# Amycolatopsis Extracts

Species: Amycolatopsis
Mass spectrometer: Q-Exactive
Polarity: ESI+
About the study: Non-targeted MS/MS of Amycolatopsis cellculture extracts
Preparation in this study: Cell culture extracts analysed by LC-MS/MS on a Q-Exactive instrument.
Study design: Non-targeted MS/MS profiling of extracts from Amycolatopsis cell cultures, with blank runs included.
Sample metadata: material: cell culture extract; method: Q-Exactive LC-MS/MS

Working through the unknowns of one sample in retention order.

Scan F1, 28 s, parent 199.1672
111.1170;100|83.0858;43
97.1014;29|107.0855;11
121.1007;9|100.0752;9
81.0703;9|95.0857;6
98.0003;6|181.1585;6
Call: No formula scored well. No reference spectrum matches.

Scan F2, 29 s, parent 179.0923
137.0823;100 "C6H9N4+ (C2H2O lost)"|95.0605;24 "C5H7N2+ (C3H4N2O lost)"
105.0335;21|179.0924;14 "precursor"
161.0961;9|137.0600;6
119.0852;3|123.1167;3
95.0855;3|110.0714;2
91.0542;2|109.1016;2
81.0700;2|121.0645;2
124.0391;2
Call: C8H11N4O+; most likely C8H10N4O as [M+H]+. No structure assigned. Confidence 0.87.

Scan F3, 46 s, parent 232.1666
187.1443;100 "C9H19N2O2+ (CH3NO lost)"|145.1337;53 "C7H17N2O+ (C3H5NO2 lost)"
86.0966;48 "C5H12N+ (C5H10N2O3 lost)"|214.1553;46 "C10H20N3O2+ (H2O lost)"
128.1071;39 "C7H14NO+ (C3H8N2O2 lost)"|232.1660;14 "precursor"
87.0999;13|172.1333;7 "C9H18NO2+ (CH4N2O lost)"
169.1337;6 "C9H17N2O+ (CH5NO2 lost)"|134.0601;4
140.0176;4|184.1448;4
93.0700;4|124.1120;3
154.1230;3|79.0545;2
136.1119;2|95.0857;2
214.1107;2|76.0508;2
84.0810;1|91.0543;1
226.0390;1|134.0965;1
152.1073;1|86.0603;1
Call: Best ion formula, uncertain: C10H22N3O3+. The call may need more than this one scan. Confidence 0.61.

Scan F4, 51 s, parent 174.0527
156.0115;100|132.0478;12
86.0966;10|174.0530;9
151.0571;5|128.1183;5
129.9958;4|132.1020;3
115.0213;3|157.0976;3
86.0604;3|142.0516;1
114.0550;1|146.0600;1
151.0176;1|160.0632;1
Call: Composition C8H9NNaO2+; not identified further. Another ion of the same compound would help confirm this. Much of the strong signal is not assigned to this ion.

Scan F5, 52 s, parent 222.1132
222.1121;100 "precursor"|130.0864;62 "C6H12NO2+ (C6H4O lost)"
205.0902;20|178.1231;20 "C11H16NO+ (CO2 lost)"
163.0381;19 "C9H7O3+ (C3H9N lost)"|102.0552;17 "C4H8NO2+ (C8H8O lost)"
119.0492;17 "C8H7O+ (C4H9NO2 lost)"|91.0544;14 "C7H7+ (C5H9NO3 lost)"
198.9693;13|204.1387;11
158.1173;10|88.0758;8 "C4H10NO+ (C8H6O2 lost)"
84.9597;3|97.0760;3
114.0912;3 "C6H12NO+ (C6H4O2 lost)"|135.0440;3 "C8H7O2+ (C4H9NO lost)"
216.9808;2|149.0267;2
105.0698;2|131.8413;2
Call: Best ion formula, uncertain: C12H16NO3+. This scan alone may not settle the call. Confidence 0.82.

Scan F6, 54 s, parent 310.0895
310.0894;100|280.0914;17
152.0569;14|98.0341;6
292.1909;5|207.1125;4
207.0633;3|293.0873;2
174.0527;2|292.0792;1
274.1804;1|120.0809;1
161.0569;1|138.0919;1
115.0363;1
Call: Composition C12H17NNaO7+; not identified further. Another ion of the same compound would help confirm this.

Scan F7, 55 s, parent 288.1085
240.0994;100|270.0969;70 "C12H16NO6+ (H2O lost)"
134.0602;51 "C8H8NO+ (C4H10O6 lost)"|196.0606;39 "C9H10NO4+ (C3H8O3 lost)"
143.1181;30|79.0545;29 "C6H7+"
106.0653;24 "C7H8N+ (C5H10O7 lost)"|178.0502;23 "C9H8NO3+ (C3H10O4 lost)"
150.0553;20 "C8H8NO2+ (C4H10O5 lost)"|288.1108;18 "precursor"
107.0493;14 "C7H7O+ (C5H11NO6 lost)"|132.0442;12 "C8H6NO+ (C4H12O6 lost)"
152.0707;12 "C8H10NO2+ (C4H8O5 lost)"|171.1123;11
168.0661;11 "C8H10NO3+ (C4H8O4 lost)"|214.0714;9 "C9H12NO5+ (C3H6O2 lost)"
104.0496;9 "C7H6N+ (C5H12O7 lost)"|155.0706;8 "C8H11O3+ (C4H7NO4 lost)"
148.0522;8|138.0678;6
154.0501;6 "C7H8NO3+ (C5H10O4 lost)"|95.0492;6 "C6H7O+ (C6H11NO6 lost)"
120.0572;5|212.1046;3
125.0596;3|152.0339;3
108.0445;3|86.0602;3
Call: C12H18NO7+; most likely C12H17NO7 as [M+H]+. No structure assigned. Confidence 0.84.

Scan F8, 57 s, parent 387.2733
118.0863;100 "C5H12NO2+"|270.1923;79 "C12H24N5O2+ (C5H11NO2 lost)"
387.2719;45 "precursor"|211.1409;16 "C6H19N4O4+ (C11H16N2 lost)"
274.1872;9 "C11H24N5O3+ (C6H11NO lost)"|173.0927;3
112.0871;3|253.1658;3
370.2446;2|257.1612;2
183.1490;2|251.1190;2
169.1338;1|157.1088;1
197.1294;1|96.9715;1
288.2015;1|161.8759;1
380.0804;1|175.1181;1
153.2001;1
Call: Best ion formula, uncertain: C17H35N6O4+. Confidence 0.64.

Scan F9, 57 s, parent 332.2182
185.1649;100 "C10H21N2O+ (C5H9NO4 lost)"|86.0966;90 "C5H12N+"
213.1601;43 "C11H21N2O2+ (C4H9NO3 lost)"|149.0598;16 "C9H9O2+ (C6H21N3O3 lost)"
120.0657;8 "C4H10NO3+"|201.1234;7 "C9H17N2O3+ (C6H13NO2 lost)"
314.2083;6 "C15H28N3O4+ (H2O lost)"|134.0599;5 "C8H8NO+ (C7H22N2O4 lost)"
308.8992;3|219.1348;3
199.1809;3|135.0634;3
107.0493;2|215.1397;2
233.1510;2|174.0400;2
105.0332;1|106.9449;1
116.1275;1|89.9152;1
Call: [M+H]+ of C15H29N3O5; a weak lead is Leu-Val-Thr, CC(C)CC(N)C(=O)NC(C(=O)NC(C(=O)O)C(C)O)C(C)C or something close to it. Class: Polypeptides. Confidence 0.50.
Chance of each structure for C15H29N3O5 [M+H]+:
- Leu-Val-Thr, CC(C)CC(N)C(=O)NC(C(=O)NC(C(=O)O)C(C)O)C(C)C 0.09
- Val-Leu-Thr, CC(C)CC(NC(=O)C(N)C(C)C)C(=O)NC(C(=O)O)C(C)O 0.05
- Ile-Val-Thr, CCC(C)C(N)C(=O)NC(C(=O)NC(C(=O)O)C(C)O)C(C)C 0.04
- not listed 0.82

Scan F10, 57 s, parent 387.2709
118.0864;100 "C5H12NO2+"|270.1924;84 "C12H24N5O2+ (C5H11NO2 lost)"
387.2719;45 "precursor"|211.1419;17 "C9H17N5O+•"
274.1867;8 "C11H24N5O3+ (C6H11NO lost)"|112.0871;6 "C5H10N3+"
173.0918;5 "C7H13N2O3+"|253.1658;4 "C12H21N4O2+ (C5H14N2O2 lost)"
183.1491;3|370.2449;2
140.0819;2|257.1617;2
256.1770;2|140.0696;2
157.1084;1|169.1333;1
228.1817;1|308.2095;1
88.0762;1
Call: Best ion formula, uncertain: C17H35N6O4+. Confidence 0.64.

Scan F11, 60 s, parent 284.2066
239.1491;100 "C10H23O6+ (C2H7N lost)"|89.0599;54 "C4H9O2+ (C8H21NO4 lost)"
133.0860;50 "C6H13O3+ (C6H17NO3 lost)"|177.1124;9
196.0494;8|151.0966;5 "C6H15O4+ (C6H15NO2 lost)"
117.0546;4 "C5H9O3+ (C7H21NO3 lost)"|195.1228;4 "C8H19O5+ (C4H11NO lost)"
233.0336;3|173.0122;3
159.0653;2|98.9755;2
191.0228;2|284.2040;2 "precursor"
116.9864;2|177.0068;1
275.0446;1
Call: [M+NH4]+ of C12H26O6; best candidate, uncertain: 3,6,9,12,15-Pentaoxaheptadecan-1-ol, CCOCCOCCOCCOCCOCCO. Class: Organooxygen compounds. Confidence 0.54.
Chance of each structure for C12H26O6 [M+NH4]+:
- 3,6,9,12,15-Pentaoxaheptadecan-1-ol, CCOCCOCCOCCOCCOCCO 0.54
- not listed 0.46

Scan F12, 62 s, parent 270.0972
134.0602;100 "C8H8NO+ (C4H8O5 lost)"|211.1445;93
79.0545;61 "C6H7+ (C6H9NO6 lost)"|107.0492;40 "C7H7O+ (C5H9NO5 lost)"
106.0654;39 "C7H8N+ (C5H8O6 lost)"|183.1491;26
240.0996;22|152.0709;22 "C8H10NO2+ (C4H6O4 lost)"
253.1655;18|186.9889;18
270.0986;17 "precursor"|242.1976;16
75.0444;11 "C3H7O2+ (C9H9NO4 lost)"|157.1087;10
144.9787;10|89.0598;9 "C4H9O2+ (C8H7NO4 lost)"
125.0600;8 "C7H9O2+ (C5H7NO4 lost)"|103.0393;8 "C4H7O3+ (C8H9NO3 lost)"
133.0863;7 "C6H13O3+ (C6H3NO3 lost)"|210.1604;7
225.1719;7|98.0604;6 "C5H8NO+ (C7H8O5 lost)"
178.0507;6 "C9H8NO3+ (C3H8O3 lost)"|82.0652;6 "C5H8N+ (C7H8O6 lost)"
95.0493;6 "C6H7O+ (C6H9NO5 lost)"|222.0897;6
155.0705;3|182.1660;3
Call: Best ion formula, uncertain: C12H16NO6+. Confidence 0.63.

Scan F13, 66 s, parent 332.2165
86.0966;100 "C5H12N+"|199.1806;53 "C11H23N2O+ (C4H7NO4 lost)"
227.1757;20 "C12H23N2O2+ (C3H7NO3 lost)"|150.0761;6 "C5H12NO4+ (C10H18N2O lost)"
219.1350;5 "C9H19N2O4+ (C6H11NO lost)"|149.0597;5 "C9H9O2+ (C6H21N3O3 lost)"
201.1238;2|187.1082;2
314.2072;2
Call: C15H30N3O5+; most likely C15H29N3O5 as [M+H]+. No structure assigned. Class: Polypeptides. Confidence 0.96.
Chance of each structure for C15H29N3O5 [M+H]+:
- Ile-Ile-Ser, CCC(C)C(N)C(=O)NC(C(=O)NC(CO)C(=O)O)C(C)CC 0.09
- Ile-Leu-Ser, CCC(C)C(N)C(=O)NC(CC(C)C)C(=O)NC(CO)C(=O)O 0.08
- Leu-Ile-Ser, CCC(C)C(NC(=O)C(N)CC(C)C)C(=O)NC(CO)C(=O)O 0.07
- Leu-Leu-Ser, CC(C)CC(N)C(=O)NC(CC(C)C)C(=O)NC(CO)C(=O)O 0.05
- not listed 0.71

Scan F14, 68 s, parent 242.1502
197.1286;100 "C10H17N2O2+ (CH3NO lost)"|225.1236;77 "C11H17N2O3+ (NH3 lost)"
86.0966;51 "C5H12N+ (C6H8N2O3 lost)"|129.0659;33 "C5H9N2O2+ (C6H11NO lost)"
84.0446;26 "C4H6NO+ (C7H14N2O2 lost)"|169.1337;5 "C9H17N2O+ (C2H3NO2 lost)"
242.1519;3 "precursor"|141.0659;2
Call: [M+H]+ of C11H19N3O3; a weak lead is CC(C)CC1NC(=O)C(CCC(N)=O)NC1=O or something close to it. Class: Carboxylic acids and derivatives. Confidence 0.64.
Chance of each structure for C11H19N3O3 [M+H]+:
- CC(C)CC1NC(=O)C(CCC(N)=O)NC1=O 0.64
- 3-(5-butan-2-yl-3,6-dioxopiperazin-2-yl)propanamide, CCC(C)C1NC(=O)C(CCC(N)=O)NC1=O (in silico) 0.03
- not listed 0.33

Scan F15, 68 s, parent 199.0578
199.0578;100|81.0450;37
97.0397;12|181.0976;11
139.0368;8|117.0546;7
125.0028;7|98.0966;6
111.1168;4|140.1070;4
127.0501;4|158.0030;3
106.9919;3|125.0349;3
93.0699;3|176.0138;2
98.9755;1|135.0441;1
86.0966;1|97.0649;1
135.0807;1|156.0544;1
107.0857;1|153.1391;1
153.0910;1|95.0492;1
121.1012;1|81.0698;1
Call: Best ion formula, uncertain: C7H12NaO5+.

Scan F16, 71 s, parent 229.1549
116.0707;100 "C5H10NO2+ (C6H11NO lost)"|86.0966;50 "C5H12N+ (C6H9NO3 lost)"
229.1549;23 "precursor"|187.1442;12 "C9H19N2O2+ (C2H2O lost)"
170.1176;9 "C9H16NO2+ (C2H5NO lost)"|114.0551;2
211.1449;1
Call: [M+H]+ of C11H20N2O3; a weak lead is H-Ile-Pro-OH, CCC(C)C(N)C(=O)N1CCCC1C(=O)O or something close to it. Class: Carboxylic acids and derivatives. Confidence 0.62.
Chance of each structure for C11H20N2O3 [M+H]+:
- Leucylproline, CC(C)CC(N)C(=O)N1CCCC1C(=O)O 0.28
- H-Ile-Pro-OH, CCC(C)C(N)C(=O)N1CCCC1C(=O)O 0.22
- not listed 0.50

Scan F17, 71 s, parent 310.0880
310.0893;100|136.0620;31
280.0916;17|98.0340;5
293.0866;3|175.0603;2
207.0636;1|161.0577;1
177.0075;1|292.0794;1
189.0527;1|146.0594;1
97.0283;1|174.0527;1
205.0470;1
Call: Best ion formula, uncertain: C12H17NNaO7+. Another ion of the same compound would help confirm this.

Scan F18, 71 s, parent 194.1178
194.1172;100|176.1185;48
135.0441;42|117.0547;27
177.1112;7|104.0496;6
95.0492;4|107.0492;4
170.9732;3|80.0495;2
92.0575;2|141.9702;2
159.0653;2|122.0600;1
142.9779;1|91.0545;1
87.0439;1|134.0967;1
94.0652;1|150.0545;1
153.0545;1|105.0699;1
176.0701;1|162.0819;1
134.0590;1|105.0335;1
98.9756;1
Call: C11H16NO2+; most likely C11H15NO2 as [M+H]+. No structure assigned.

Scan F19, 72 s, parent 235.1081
120.0809;100 "C8H10N+ (C4H5NO3 lost)"|207.1131;54 "C11H15N2O2+ (CO lost)"
235.1081;52 "precursor"|162.0916;19 "C10H12NO+ (C2H3NO2 lost)"
87.0555;10 "C3H7N2O+ (C9H8O2 lost)"|144.0809;8 "C10H10N+ (C2H5NO3 lost)"
189.1024;7 "C11H13N2O+ (CH2O2 lost)"|160.0759;6 "C10H10NO+ (C2H5NO2 lost)"
91.0542;5 "C7H7+ (C5H8N2O3 lost)"|217.0980;4
187.0865;3|100.0756;3
101.0790;2|179.1065;2
172.0755;2|114.0426;1
190.0865;1|103.0546;1
134.0965;1|105.0701;1
217.1951;1|144.0528;1
Call: [M+H]+ of C12H14N2O3; a weak lead is CYCLO(-PHE-SER), O=C1NC(Cc2ccccc2)C(=O)NC1CO or something close to it. Confidence 0.62.
Chance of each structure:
- CYCLO(-PHE-SER), O=C1NC(Cc2ccccc2)C(=O)NC1CO as [M+H]+ 0.62
- Ser-phe, NC(CO)C(=O)NC(Cc1ccccc1)C(=O)O as [M+H-H2O]+ 0.06
- not listed 0.32
